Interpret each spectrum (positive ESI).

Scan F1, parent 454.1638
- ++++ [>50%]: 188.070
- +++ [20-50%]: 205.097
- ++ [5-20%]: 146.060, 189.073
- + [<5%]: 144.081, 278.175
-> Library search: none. Candidate ion formulas, none certain: C20H28N3O7S+ (score 0.57, explains 100%). Top candidate: [M+H]+ of C20H27N3O7S. If C20H28N3O7S+: main product ions: 205.097 C11H13N2O2+, 188.070 C11H10NO2+, 146.060 C9H8NO+. Retention time: 0.9 min.

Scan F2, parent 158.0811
- ++++ [>50%]: 68.050 [C4H6N+], 83.049 [C5H7O+], 98.060 [C5H8NO+], 112.076 [C6H10NO+], 114.066
- +++ [20-50%]: 55.055 [C4H7+], 70.065 [C4H8N+], 95.085, 112.112, 116.071 [C5H10NO2+], 135.008, 140.070 [C7H10NO2+], 140.107, 158.081 [C7H12NO3+ (precursor)]
-> Ion C7H12NO3+, likely [M+H]+ of C7H11NO3; structure open. Retention time: 1.0 min.

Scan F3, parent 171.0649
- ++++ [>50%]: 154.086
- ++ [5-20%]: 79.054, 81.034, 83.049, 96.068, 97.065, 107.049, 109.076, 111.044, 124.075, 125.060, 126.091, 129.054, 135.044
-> Ion formula C8H11O4+; adduct and structure open. Some main peaks are unassigned, so the spectrum may be mixed. Retention time: 1.0 min.

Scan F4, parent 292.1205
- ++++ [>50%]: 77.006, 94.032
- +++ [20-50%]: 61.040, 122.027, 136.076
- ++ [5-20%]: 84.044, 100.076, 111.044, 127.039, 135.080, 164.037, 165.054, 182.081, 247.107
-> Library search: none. Candidate ion formulas, none certain: C12H22NO5S+ (score 0.22, explains 87%). Fragments with one fitting formula: 111.044 C6H7O2+, 84.044 C4H6NO+. Retention time: 0.9 min.

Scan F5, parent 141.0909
- ++++ [>50%]: 81.070 [C6H9+], 95.060, 95.085 [C7H11+], 98.024
- +++ [20-50%]: 67.055 [C5H7+], 71.049 [C4H7O+], 89.018, 99.080 [C6H11O+], 113.964, 124.076
- ++ [5-20%]: 61.040, 95.049 [C6H7O+], 98.060, 114.066
-> Ion C8H13O2+, likely [M+H]+ of C8H12O2; structure open. Retention time: 1.1 min.

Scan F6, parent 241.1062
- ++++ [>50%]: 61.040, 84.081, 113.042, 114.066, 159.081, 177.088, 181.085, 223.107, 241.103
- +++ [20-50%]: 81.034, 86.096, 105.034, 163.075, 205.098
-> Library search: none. No formula scored well. Losses from the precursor: C2H4O2 to 181.085. Fragments with one fitting formula: 86.096 C5H12N+, 84.081 C5H10N+, 81.034 C5H5O+. Retention time: 1.0 min.

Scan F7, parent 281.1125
- ++++ [>50%]: 120.081 [C8H10N+]
- +++ [20-50%]: 70.029 [C3H4NO+], 166.086 [C9H12NO2+], 235.108 [C12H15N2O3+]
- ++ [5-20%]: 74.024 [C2H4NO2+], 281.113 [C13H17N2O5+ (precursor)]
- + [<5%]: 88.039, 121.084, 189.102 [C11H13N2O+], 218.081
-> Tentatively beta-aspartyl-phenylalanine, NC(CC(=O)NC(Cc1ccccc1)C(=O)O)C(=O)O (C13H16N2O5, [M+H]+). Retention time: 1.0 min.
Chance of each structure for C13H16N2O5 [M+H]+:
beta-aspartyl-phenylalanine, NC(CC(=O)NC(Cc1ccccc1)C(=O)O)C(=O)O 0.62
Asp-Phe, NC(CC(=O)O)C(=O)NC(Cc1ccccc1)C(=O)O 0.05
none of these 0.33

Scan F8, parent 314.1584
- ++++ [>50%]: 85.028 [C4H5O2+], 314.159 [C15H24NO6+ (precursor)]
- +++ [20-50%]: 153.055 [C8H9O3+]
- ++ [5-20%]: 60.081 [C3H10N+], 79.054 [C6H7+], 107.049 [C7H7O+], 120.044 [C7H6NO+], 125.060 [C7H9O2+], 135.044 [C8H7O2+], 138.055 [C7H8NO2+], 149.060 [C9H9O2+], 169.134, 209.081 [C11H13O4+], 255.086 [C12H15O6+]
-> Ion C15H24NO6+, likely [M+H]+ of C15H23NO6; structure open. Likely class: Fatty Acyls. Retention time: 1.0 min.

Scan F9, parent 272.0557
- ++++ [>50%]: 130.050 [C5H8NO3+], 272.056 [C9H15NNaO5S+ (precursor)]
- +++ [20-50%]: 61.040, 84.044 [C4H6NO+], 84.081 [C5H10N+], 85.065 [C5H9O+], 88.039 [C3H6NO2+], 143.027, 183.113, 211.108
- ++ [5-20%]: 127.075 [C7H11O2+], 129.065, 144.102 [C7H14NO2+], 151.039 [C8H7O3+]
-> Ion C9H15NNaO5S+, likely [M+Na]+ of C9H15NO5S; structure open. A better scan would help confirm this. Retention time: 1.0 min.

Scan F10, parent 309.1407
- ++++ [>50%]: 309.141 [C13H22N2NaO5+ (precursor)]
- +++ [20-50%]: 292.115 [C13H19NNaO5+]
- ++ [5-20%]: 85.028 [C4H5O2+], 100.076 [C5H10NO+], 114.066, 120.081 [C8H10N+], 123.053 [C4H8N2NaO+], 149.071 [C8H9N2O+], 151.048 [C5H8N2NaO2+], 152.032 [C5H7NNaO3+], 169.058 [C5H10N2NaO3+], 181.084 [C8H14NaO3+], 207.113 [C11H15N2O2+], 264.121 [C12H19NNaO4+]
-> Ion C13H22N2NaO5+, likely [M+Na]+ of C13H22N2O5; structure open. Retention time: 0.9 min.

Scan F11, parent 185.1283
- ++++ [>50%]: 126.091 [C7H12NO+]
- +++ [20-50%]: 85.028 [C4H5O2+], 125.107 [C7H13N2+]
- ++ [5-20%]: 84.960, 93.070 [C7H9+], 97.065 [C6H9O+], 98.060 [C5H8NO+], 100.076 [C5H10NO+], 107.085 [C8H11+], 125.096 [C8H13O+], 139.076 [C8H11O2+], 143.118 [C7H15N2O+], 163.003, 185.129 [C9H17N2O2+ (precursor)]
-> [M+H]+ of C9H16N2O2; a weak lead is N-[3-(2-oxopyrrolidin-1-yl)propyl]acetamide, CC(=O)NCCCN1CCCC1=O or something close to it. Retention time: 1.1 min.
Chance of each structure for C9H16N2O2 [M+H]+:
N-[3-(2-oxopyrrolidin-1-yl)propyl]acetamide, CC(=O)NCCCN1CCCC1=O 0.48
none of these 0.52

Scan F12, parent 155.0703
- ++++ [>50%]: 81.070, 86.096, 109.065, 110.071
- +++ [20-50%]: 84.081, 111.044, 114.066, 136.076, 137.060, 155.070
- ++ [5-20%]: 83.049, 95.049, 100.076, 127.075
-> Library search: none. No formula scored well. Losses from the precursor: H2O to 137.060, CO to 127.075, CH2O2 to 109.065, C2H2O3 to 81.070. Fragments with one fitting formula: 109.065 C7H9O+, 95.049 C6H7O+, 83.049 C5H7O+, 81.070 C6H9+. Retention time: 0.9 min.

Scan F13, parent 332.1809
- ++++ [>50%]: 187.108 [C8H15N2O3+]
- +++ [20-50%]: 72.081 [C4H10N+]
- ++ [5-20%]: 85.028 [C4H5O2+], 114.066 [C4H8N3O+], 130.050 [C5H8NO3+], 141.011, 141.102 [C7H13N2O+], 149.060 [C9H9O2+], 156.102 [C8H14NO2+], 167.081 [C8H11N2O2+], 169.007, 170.081 [C8H12NO3+], 201.032, 215.103 [C9H15N2O4+]
-> [M+H]+ of C14H25N3O6; a weak lead is Asp-Val-Val, CC(C)C(NC(=O)C(NC(=O)C(N)CC(=O)O)C(C)C)C(=O)O or something close to it. Retention time: 1.0 min.
Chance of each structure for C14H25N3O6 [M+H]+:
Asp-Val-Val, CC(C)C(NC(=O)C(NC(=O)C(N)CC(=O)O)C(C)C)C(=O)O 0.15
Val-Asp-Val, CC(C)C(N)C(=O)NC(CC(=O)O)C(=O)NC(C(=O)O)C(C)C 0.03
none of these 0.82

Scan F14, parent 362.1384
- ++++ [>50%]: 116.071 [C5H10NO2+], 169.050 [C8H9O4+]
- +++ [20-50%]: 125.060 [C7H9O2+], 171.076 [C7H11N2O3+]
- ++ [5-20%]: 70.065 [C4H8N+], 85.028 [C4H5O2+], 111.044 [C6H7O2+], 114.066 [C4H8N3O+], 151.039 [C8H7O3+], 151.075 [C9H11O2+], 154.050 [C7H8NO3+], 188.070 [C11H10NO2+], 219.080 [C8H15N2O3S+]
- + [<5%]: 170.053
-> [M+H]+ of C14H23N3O6S; a weak lead is Asp-Met-Pro, CSCCC(NC(=O)C(N)CC(=O)O)C(=O)N1CCCC1C(=O)O or something close to it. Likely class: Carboxylic acids and derivatives. Retention time: 0.9 min.
Chance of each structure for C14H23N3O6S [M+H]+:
Asp-Met-Pro, CSCCC(NC(=O)C(N)CC(=O)O)C(=O)N1CCCC1C(=O)O 0.53
none of these 0.47

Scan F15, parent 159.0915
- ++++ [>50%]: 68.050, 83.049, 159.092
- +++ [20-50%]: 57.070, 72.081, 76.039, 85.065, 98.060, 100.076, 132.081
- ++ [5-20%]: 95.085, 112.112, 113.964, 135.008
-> Tentative composition C10H11N2+. Retention time: 1.0 min.

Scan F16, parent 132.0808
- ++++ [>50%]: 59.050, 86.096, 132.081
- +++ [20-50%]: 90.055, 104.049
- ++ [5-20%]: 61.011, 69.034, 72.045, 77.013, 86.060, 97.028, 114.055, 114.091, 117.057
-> Tentative composition C9H10N+. Some main peaks are unassigned, so the spectrum may be mixed. Retention time: 0.9 min.

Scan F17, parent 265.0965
- ++++ [>50%]: 132.044 [C8H6NO+], 163.003, 247.086 [C16H11N2O+]
- +++ [20-50%]: 120.044 [C7H6NO+], 162.055 [C9H8NO2+], 169.122
- ++ [5-20%]: 125.023, 130.050, 134.060 [C8H8NO+], 144.992, 151.112, 180.102, 187.133, 265.095 [C16H13N2O2+ (precursor)]
-> Ion C16H13N2O2+, likely [M+H]+ of C16H12N2O2; structure open. Retention time: 1.0 min.
Chance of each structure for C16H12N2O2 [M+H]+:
2-(3-oxo-1,2-dihydroindol-2-yl)-1,2-dihydroindol-3-one, O=C1c2ccccc2NC1C1Nc2ccccc2C1=O 0.29
3-(2-oxo-1,3-dihydroindol-3-yl)-1,3-dihydroindol-2-one, O=C1Nc2ccccc2C1C1C(=O)Nc2ccccc21 0.05
1-(3-oxo-1,2-dihydroindol-2-yl)-2H-indol-3-one, O=C1CN(C2Nc3ccccc3C2=O)c2ccccc21 0.04
none of these 0.62

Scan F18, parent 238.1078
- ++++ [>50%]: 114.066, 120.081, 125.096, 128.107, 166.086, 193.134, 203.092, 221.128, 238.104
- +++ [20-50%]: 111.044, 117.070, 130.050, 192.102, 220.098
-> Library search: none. No formula scored well. Losses from the precursor: H2O to 220.098, CH2O2 to 192.102. Fragments with one fitting formula: 130.050 C5H8NO3+, 128.107 C7H14NO+, 120.081 C8H10N+, 117.070 C9H9+. Retention time: 0.9 min.

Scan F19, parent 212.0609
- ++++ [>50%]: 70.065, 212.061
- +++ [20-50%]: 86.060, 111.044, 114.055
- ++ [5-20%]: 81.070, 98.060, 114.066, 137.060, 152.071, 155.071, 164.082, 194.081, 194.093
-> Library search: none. No formula scored well. Fragments with one fitting formula: 152.071 C8H10NO2+, 70.065 C4H8N+. Retention time: 1.0 min.

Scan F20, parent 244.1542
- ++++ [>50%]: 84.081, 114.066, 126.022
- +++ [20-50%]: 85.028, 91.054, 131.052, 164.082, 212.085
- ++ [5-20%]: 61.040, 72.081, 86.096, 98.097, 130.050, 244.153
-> Ion formula C12H22NO4+; adduct and structure open. A better scan would help confirm this. Retention time: 1.0 min.

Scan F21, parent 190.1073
- ++++ [>50%]: 137.060 [C8H9O2+], 162.055, 173.081 [C8H13O4+]
- +++ [20-50%]: 109.065 [C7H9O+], 127.075 [C7H11O2+], 155.070 [C8H11O3+]
- ++ [5-20%]: 61.040, 81.070 [C6H9+], 109.101, 111.044 [C6H7O2+], 127.112, 129.055 [C6H9O3+], 130.050, 173.117
-> Ion C8H16NO4+, likely [M+NH4]+ of C8H12O4; structure open. Retention time: 1.1 min.

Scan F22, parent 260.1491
- ++++ [>50%]: 61.040, 86.096 [C5H12N+], 128.107 [C7H14NO+], 197.128
- +++ [20-50%]: 84.044 [C4H6NO+], 84.081 [C5H10N+], 88.039 [C3H6NO2+], 132.102 [C6H14NO2+], 147.081 [C10H11O+], 161.096 [C11H13O+], 165.091 [C10H13O2+], 189.090 [C12H13O2+], 207.102 [C12H15O3+], 260.148 [C12H22NO5+ (precursor)]
-> Ion C12H22NO5+, likely [M+H]+ of C12H21NO5; structure open. Likely class: Carboxylic acids and derivatives. Retention time: 1.1 min.

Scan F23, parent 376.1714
- ++++ [>50%]: 86.096 [C5H12N+], 102.055 [C4H8NO2+], 137.060 [C8H9O2+], 188.071 [C11H10NO2+], 217.082 [C8H13N2O5+], 245.076 [C9H13N2O6+]
- +++ [20-50%]: 84.044 [C4H6NO+], 114.066 [C4H8N3O+], 130.050 [C5H8NO3+], 132.102 [C6H14NO2+], 182.045 [C8H8NO4+], 205.097 [C11H13N2O2+]
- ++ [5-20%]: 183.065 [C9H11O4+], 199.072 [C8H11N2O4+]
-> [M+H]+ of C15H25N3O8; a weak lead is Leu-Asp-Glu, CC(C)CC(N)C(=O)NC(CC(=O)O)C(=O)NC(CCC(=O)O)C(=O)O or something close to it. Likely class: Polypeptides. Retention time: 0.9 min.

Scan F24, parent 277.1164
- ++++ [>50%]: 85.028 [C4H5O2+], 128.071 [C6H10NO2+], 277.116 [C12H18N2NaO4+ (precursor)]
- +++ [20-50%]: 189.100 [C9H14N2NaO+]
- ++ [5-20%]: 60.081 [C3H10N+], 61.040, 69.070 [C5H9+], 82.065 [C5H8N+], 90.055 [C3H8NO2+], 113.060 [C6H9O2+], 181.086 [C10H13O3+], 190.085, 195.101 [C11H15O3+], 231.113
-> Tentative composition C12H18N2NaO4+. Retention time: 0.9 min.

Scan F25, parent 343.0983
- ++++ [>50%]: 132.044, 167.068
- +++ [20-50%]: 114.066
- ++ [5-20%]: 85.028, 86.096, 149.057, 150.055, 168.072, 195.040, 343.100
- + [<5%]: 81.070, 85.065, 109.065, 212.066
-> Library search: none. No formula scored well. Fragments with one fitting formula: 114.066 C4H8N3O+, 86.096 C5H12N+, 85.028 C4H5O2+. Retention time: 1.0 min.

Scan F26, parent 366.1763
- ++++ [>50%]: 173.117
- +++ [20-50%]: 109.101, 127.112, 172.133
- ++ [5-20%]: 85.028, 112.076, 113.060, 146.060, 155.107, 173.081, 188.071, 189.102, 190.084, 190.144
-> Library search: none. No formula scored well. Losses from the precursor: C6H8O6 to 190.144. Fragments with one fitting formula: 155.107 C9H15O2+, 127.112 C8H15O+, 112.076 C6H10NO+, 109.101 C8H13+, 85.028 C4H5O2+. Retention time: 1.0 min.

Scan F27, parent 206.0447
- ++++ [>50%]: 178.050 [C9H8NO3+], 206.045 [C10H8NO4+ (precursor)]
- +++ [20-50%]: 146.060, 188.070
- ++ [5-20%]: 84.960, 129.054, 144.081, 147.063, 163.003, 189.074
- + [<5%]: 61.040, 118.065 [C8H8N+], 132.044, 179.053
-> [M+H]+ of C10H7NO4, probably xanthurenic acid, O=C(O)c1cc(O)c2cccc(O)c2n1. Likely class: Quinolines and derivatives. Retention time: 1.1 min.
Chance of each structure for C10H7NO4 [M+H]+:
xanthurenic acid, O=C(O)c1cc(O)c2cccc(O)c2n1 0.74
none of these 0.26

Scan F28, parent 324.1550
- ++++ [>50%]: 120.081 [C8H10N+], 166.086 [C9H12NO2+]
- +++ [20-50%]: 131.081 [C5H11N2O2+], 159.076 [C6H11N2O3+], 253.118 [C12H17N2O4+]
- ++ [5-20%]: 60.045 [C2H6NO+], 61.040, 70.065 [C4H8N+], 83.060 [C4H7N2+], 113.071 [C5H9N2O+], 131.049 [C9H7O+], 207.113 [C11H15N2O2+], 289.038, 306.138
-> [M+H]+ of C15H21N3O5; probably Ala-Ser-Phe, CC(N)C(=O)NC(CO)C(=O)NC(Cc1ccccc1)C(=O)O or a near isomer. Likely class: Polypeptides. Retention time: 1.1 min.
Chance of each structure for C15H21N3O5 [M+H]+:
Ala-Ser-Phe, CC(N)C(=O)NC(CO)C(=O)NC(Cc1ccccc1)C(=O)O 0.75
none of these 0.25

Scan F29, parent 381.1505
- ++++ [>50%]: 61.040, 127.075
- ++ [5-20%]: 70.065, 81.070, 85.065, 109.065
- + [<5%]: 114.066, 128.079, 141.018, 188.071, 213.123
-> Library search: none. No formula scored well. Fragments with one fitting formula: 85.065 C5H9O+, 81.070 C6H9+, 70.065 C4H8N+. Retention time: 1.0 min.

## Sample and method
Species: Homo sapiens
Instrument: Q Exactive
Material: urine
Method: C18 RP-UHPLC, positive mode, Q Exactive
Dataset: IIN - Seed Urine Data
Keywords: Urine, Diabetes, Human
